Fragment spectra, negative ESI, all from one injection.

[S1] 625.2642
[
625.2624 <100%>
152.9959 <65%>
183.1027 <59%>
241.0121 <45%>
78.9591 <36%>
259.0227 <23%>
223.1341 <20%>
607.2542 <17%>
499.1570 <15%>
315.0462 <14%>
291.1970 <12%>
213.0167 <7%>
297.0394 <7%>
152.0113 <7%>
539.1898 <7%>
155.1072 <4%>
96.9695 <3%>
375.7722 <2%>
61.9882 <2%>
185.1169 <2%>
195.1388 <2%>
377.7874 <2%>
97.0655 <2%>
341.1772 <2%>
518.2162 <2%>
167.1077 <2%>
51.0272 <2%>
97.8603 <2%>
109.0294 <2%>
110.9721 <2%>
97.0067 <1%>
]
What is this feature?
Ranked ion formulas (unconfirmed): C27H46O14P- (score 0.58, explains 94%). If right, neutral C27H47O14P, [M-H]-. Neutral losses: H2O to 607.2542. Collision energy 27.5.

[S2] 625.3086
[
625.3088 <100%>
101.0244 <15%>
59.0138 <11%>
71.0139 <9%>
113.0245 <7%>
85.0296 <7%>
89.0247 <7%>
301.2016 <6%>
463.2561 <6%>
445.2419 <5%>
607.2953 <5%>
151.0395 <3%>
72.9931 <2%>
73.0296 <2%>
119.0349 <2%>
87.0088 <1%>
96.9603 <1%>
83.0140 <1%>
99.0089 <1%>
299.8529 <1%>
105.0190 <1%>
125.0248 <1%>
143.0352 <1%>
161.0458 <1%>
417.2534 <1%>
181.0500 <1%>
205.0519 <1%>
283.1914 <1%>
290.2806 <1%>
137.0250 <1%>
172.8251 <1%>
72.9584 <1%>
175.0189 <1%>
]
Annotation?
Ranked ion formulas (unconfirmed): C28H49O15- (score 0.90, explains 89%). Neutral losses: C6H10O5 to 463.2561, C12H20O10 to 301.2016. Low-mass fragments fit 113.0245 C5H5O3-, 101.0244 C4H5O3-, 89.0247 C3H5O3-, 85.0296 C4H5O2-, 73.0296 C3H5O2-, 72.9931 C2HO3-, 71.0139 C3H3O2-, 59.0138 C2H3O2-. Collision energy 27.5.

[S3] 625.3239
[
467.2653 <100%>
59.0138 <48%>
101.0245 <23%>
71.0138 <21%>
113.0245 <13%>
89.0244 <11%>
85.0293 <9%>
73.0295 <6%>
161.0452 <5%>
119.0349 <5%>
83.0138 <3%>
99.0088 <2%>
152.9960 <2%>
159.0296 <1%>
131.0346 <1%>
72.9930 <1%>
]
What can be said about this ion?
Best ion formula, uncertain: C32H49O12-. Collision energy 27.5.

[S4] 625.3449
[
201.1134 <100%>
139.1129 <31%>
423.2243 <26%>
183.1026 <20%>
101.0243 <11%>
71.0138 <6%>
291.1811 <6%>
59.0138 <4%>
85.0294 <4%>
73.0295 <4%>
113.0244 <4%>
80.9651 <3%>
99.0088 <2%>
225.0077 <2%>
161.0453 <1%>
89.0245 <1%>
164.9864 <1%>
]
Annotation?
Ranked ion formulas (unconfirmed): C29H53O14- (score 0.77, explains 91%); C30H49N4O10- (score 0.18, explains 94%). Low-mass fragments fit 139.1129 C9H15O-, 101.0243 C4H5O3-, 71.0138 C3H3O2-. Collision energy 27.5.

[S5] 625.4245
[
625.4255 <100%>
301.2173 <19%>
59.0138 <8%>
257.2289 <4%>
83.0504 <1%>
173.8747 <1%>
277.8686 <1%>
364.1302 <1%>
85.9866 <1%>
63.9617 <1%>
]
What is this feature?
Low-mass fragments fit 83.0504 C5H7O-, 59.0138 C2H3O2-. Collision energy 27.5.

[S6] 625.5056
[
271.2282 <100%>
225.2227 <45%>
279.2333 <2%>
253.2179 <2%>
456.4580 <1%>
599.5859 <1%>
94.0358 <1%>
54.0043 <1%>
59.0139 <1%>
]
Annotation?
Ranked ion formulas (unconfirmed): C37H69O7- (score 0.85, explains 81%). Collision energy 27.5.

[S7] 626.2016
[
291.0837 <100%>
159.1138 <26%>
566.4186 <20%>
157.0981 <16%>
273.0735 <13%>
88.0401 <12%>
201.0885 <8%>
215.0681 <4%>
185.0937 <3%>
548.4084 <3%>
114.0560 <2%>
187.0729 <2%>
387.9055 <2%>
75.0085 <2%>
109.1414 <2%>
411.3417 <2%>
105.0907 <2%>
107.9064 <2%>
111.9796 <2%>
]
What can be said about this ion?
Low-mass fragments fit 159.1138 C7H15N2O2-, 88.0401 C3H6NO2-. Collision energy 27.5.

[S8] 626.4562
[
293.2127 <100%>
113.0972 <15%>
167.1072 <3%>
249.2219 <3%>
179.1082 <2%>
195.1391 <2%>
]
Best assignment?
[M-H]- of C34H65N3O5S; best candidate, uncertain: Squalamine, CC(C)C(CCC(C)C1CCC2C3C(O)CC4CC(NCCCNCCCCN)CCC4(C)C3CCC12C)OS(=O)(=O)O. Collision energy 27.5.
Structure candidates for C34H65N3O5S [M-H]-, most likely first: Squalamine, CC(C)C(CCC(C)C1CCC2C3C(O)CC4CC(NCCCNCCCCN)CCC4(C)C3CCC12C)OS(=O)(=O)O: 0.69; not listed: 0.31

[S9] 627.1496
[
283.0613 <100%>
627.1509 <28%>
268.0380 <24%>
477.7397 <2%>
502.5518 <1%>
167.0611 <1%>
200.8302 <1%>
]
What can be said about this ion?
[M+Cl]- of C28H32O14; a weak lead is Acacetin-7-O-rutinoside, COc1ccc(-c2cc(=O)c3c(O)cc(OC4OC(COC5OC(C)C(O)C(O)C5O)C(O)C(O)C4O)cc3o2)cc1 or something close to it. Collision energy 27.5.
Structure candidates for C28H32O14 [M+Cl]-, most likely first: Acacetin-7-O-rutinoside, COc1ccc(-c2cc(=O)c3c(O)cc(OC4OC(COC5OC(C)C(O)C(O)C5O)C(O)C(O)C4O)cc3o2)cc1: 0.30; Biochanin A 7-O-rutinoside, COc1ccc(-c2coc3cc(OC4OC(COC5OC(C)C(O)C(O)C5O)C(O)C(O)C4O)cc(O)c3c2=O)cc1: 0.08; COc1c(OC2OC(COC3OC(C)C(O)C(O)C3O)C(O)C(O)C2O)cc2oc(-c3ccccc3)cc(=O)c2c1O: 0.03; not listed: 0.59

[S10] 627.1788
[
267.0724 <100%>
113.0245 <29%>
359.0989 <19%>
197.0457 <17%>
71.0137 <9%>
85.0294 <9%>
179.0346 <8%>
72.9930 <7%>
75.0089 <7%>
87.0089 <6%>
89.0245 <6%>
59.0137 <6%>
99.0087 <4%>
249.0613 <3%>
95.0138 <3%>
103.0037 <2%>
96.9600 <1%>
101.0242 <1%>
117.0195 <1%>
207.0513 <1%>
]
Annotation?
Ranked ion formulas (unconfirmed): C24H35O19- (score 0.85, explains 98%). Low-mass fragments fit 113.0245 C5H5O3-, 89.0245 C3H5O3-, 87.0089 C3H3O3-, 85.0294 C4H5O2-, 75.0089 C2H3O3-, 72.9930 C2HO3-, 71.0137 C3H3O2-, 59.0137 C2H3O2-. Collision energy 27.5.

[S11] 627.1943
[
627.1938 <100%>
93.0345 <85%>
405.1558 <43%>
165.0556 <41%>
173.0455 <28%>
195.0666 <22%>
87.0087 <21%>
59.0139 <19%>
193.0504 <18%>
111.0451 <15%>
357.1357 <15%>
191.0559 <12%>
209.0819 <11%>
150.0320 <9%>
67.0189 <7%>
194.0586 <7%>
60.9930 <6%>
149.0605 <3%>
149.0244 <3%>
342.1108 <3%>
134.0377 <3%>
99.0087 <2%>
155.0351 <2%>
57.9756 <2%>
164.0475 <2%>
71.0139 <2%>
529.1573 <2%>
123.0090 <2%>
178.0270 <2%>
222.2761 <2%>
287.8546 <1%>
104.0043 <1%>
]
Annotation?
Ranked ion formulas (unconfirmed): C28H35O16- (score 0.78, explains 100%). If right, neutral C28H36O16, [M-H]-. Low-mass fragments fit 111.0451 C6H7O2-, 93.0345 C6H5O-, 87.0087 C3H3O3-, 67.0189 C4H3O-, 59.0139 C2H3O2-. Collision energy 27.5.

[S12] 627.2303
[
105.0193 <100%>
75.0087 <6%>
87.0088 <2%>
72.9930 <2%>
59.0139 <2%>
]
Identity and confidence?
Ranked ion formulas (unconfirmed): C29H39O15- (score 0.89, explains 100%). If right, neutral C29H40O15, [M-H]-. Low-mass fragments fit 105.0193 C3H5O4-, 75.0087 C2H3O3-. Collision energy 27.5.

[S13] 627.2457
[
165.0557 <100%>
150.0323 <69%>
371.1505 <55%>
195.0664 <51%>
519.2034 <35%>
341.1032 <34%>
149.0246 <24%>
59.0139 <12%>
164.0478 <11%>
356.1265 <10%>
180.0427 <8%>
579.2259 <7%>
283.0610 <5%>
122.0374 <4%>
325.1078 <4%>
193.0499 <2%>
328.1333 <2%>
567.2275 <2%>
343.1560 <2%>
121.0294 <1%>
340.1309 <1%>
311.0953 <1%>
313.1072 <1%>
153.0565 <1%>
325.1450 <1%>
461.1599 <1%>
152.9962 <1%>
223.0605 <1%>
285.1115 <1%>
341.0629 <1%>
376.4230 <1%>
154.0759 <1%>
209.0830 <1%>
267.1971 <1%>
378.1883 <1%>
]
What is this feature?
Best ion formula, uncertain: C33H39O12-. Collision energy 27.5.

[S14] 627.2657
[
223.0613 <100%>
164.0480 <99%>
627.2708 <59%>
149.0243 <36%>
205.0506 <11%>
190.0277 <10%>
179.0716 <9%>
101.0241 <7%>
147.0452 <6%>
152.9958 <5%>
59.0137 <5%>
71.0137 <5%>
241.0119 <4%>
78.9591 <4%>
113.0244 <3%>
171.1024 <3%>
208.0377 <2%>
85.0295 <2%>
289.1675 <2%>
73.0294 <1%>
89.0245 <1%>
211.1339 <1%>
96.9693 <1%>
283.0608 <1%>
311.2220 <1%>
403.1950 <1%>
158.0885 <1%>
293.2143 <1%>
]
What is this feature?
Low-mass fragments fit 101.0241 C4H5O3-, 71.0137 C3H3O2-, 59.0137 C2H3O2-. Collision energy 27.5.

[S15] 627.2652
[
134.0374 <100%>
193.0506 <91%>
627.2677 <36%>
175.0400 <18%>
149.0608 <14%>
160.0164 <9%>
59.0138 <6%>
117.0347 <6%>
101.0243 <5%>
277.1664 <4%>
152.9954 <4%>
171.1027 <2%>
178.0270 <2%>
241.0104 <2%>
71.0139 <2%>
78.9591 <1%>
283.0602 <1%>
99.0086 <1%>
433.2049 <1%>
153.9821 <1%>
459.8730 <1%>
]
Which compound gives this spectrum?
Low-mass fragments fit 101.0243 C4H5O3-, 59.0138 C2H3O2-. Collision energy 27.5.

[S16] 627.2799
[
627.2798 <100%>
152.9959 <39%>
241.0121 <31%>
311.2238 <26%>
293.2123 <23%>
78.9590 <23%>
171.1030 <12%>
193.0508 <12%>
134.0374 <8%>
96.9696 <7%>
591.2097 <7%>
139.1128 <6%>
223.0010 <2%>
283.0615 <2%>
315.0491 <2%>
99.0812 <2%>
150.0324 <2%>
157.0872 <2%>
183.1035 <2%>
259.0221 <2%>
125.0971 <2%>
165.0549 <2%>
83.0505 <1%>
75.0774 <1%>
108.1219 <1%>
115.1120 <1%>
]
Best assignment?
A weak lead: LPI 18:2;O2, C27H49O14P, [M-H]-. Collision energy 27.5.

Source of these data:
Species named by the depositors: Coptis chinensis
Mass spectrometer: Q Exactive
Dataset: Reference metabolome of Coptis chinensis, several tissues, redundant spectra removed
